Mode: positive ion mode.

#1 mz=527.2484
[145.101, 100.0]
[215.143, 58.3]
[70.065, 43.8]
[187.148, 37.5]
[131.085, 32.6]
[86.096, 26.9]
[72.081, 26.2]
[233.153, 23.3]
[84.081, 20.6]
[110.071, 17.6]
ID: By mass alone: 145.101 C11H13+, 131.085 C10H11+, 110.071 C5H8N3+, 86.096 C5H12N+, 84.081 C5H10N+, 72.081 C4H10N+, 70.065 C4H8N+. No confident formula. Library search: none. Collision energy 27.5.

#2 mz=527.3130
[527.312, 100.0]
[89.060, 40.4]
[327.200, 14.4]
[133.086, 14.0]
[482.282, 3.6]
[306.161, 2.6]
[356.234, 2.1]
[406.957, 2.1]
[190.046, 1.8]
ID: By mass alone: 133.086 C6H13O3+, 89.060 C4H9O2+. No confident formula. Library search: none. Collision energy 27.5.

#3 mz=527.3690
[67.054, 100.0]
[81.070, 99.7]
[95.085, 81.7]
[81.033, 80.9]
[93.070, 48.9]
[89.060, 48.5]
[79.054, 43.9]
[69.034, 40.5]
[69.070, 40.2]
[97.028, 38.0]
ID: By mass alone: 97.028 C5H5O2+, 95.085 C7H11+, 93.070 C7H9+, 89.060 C4H9O2+, 81.070 C6H9+, 81.033 C5H5O+, 79.054 C6H7+, 69.070 C5H9+, 69.034 C4H5O+, 67.054 C5H7+. No confident formula. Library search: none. Collision energy 27.5.

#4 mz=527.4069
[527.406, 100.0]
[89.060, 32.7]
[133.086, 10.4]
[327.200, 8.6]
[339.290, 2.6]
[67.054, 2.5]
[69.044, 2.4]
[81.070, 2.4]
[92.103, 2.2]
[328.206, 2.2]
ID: By mass alone: 133.086 C6H13O3+, 89.060 C4H9O2+, 81.070 C6H9+, 69.044 C3H5N2+, 67.054 C5H7+. Candidate ion formulas, none certain: C29H55N2O6+ 0.10. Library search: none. Collision energy 27.5.

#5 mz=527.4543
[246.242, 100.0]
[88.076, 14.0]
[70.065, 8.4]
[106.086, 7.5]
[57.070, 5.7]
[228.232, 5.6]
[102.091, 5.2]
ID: By mass alone: 106.086 C4H12NO2+, 102.091 C5H12NO+, 88.076 C4H10NO+, 70.065 C4H8N+, 57.070 C4H9+. No confident formula. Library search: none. Collision energy 27.5.

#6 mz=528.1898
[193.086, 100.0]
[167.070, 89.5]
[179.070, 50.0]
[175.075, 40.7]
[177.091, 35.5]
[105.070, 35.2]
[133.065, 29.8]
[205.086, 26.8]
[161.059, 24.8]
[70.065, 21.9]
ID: By mass alone: 105.070 C8H9+, 70.065 C4H8N+. Candidate ion formulas, none certain: C24H34NO10S+ 0.35. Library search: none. Collision energy 27.5.

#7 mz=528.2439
[137.060, 100.0] C8H9O2+
[161.060, 89.8] C10H9O2+
[70.065, 80.5]
[105.070, 71.7] C8H9+
[86.096, 67.2]
[191.070, 65.5] C11H11O3+
[133.065, 64.6] C9H9O+
[91.054, 60.4] C7H7+
[193.086, 44.2] C11H13O3+
[149.060, 44.0] C9H9O2+
ID: Ion formula probably C25H38NO11+. Confidence 0.82. Collision energy 27.5.

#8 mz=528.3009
[85.028, 100.0] C4H5O2+
[71.049, 79.6] C4H7O+
[185.153, 56.7] C11H21O2+
[167.143, 22.1] C11H19O+
[129.054, 20.6] C6H9O3+
[69.070, 20.3] C5H9+
[149.132, 18.1] C11H17+
[70.065, 14.9]
[83.085, 14.7] C6H11+
[107.085, 14.5] C8H11+
ID: Ion formula probably C23H46NO12+. Confidence 0.81. Collision energy 27.5.

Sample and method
Source given for the study: Manihot esculenta
Instrument: Q Exactive
Dataset: Reference metabolome of Manihot esculenta, several tissues, redundant spectra removed
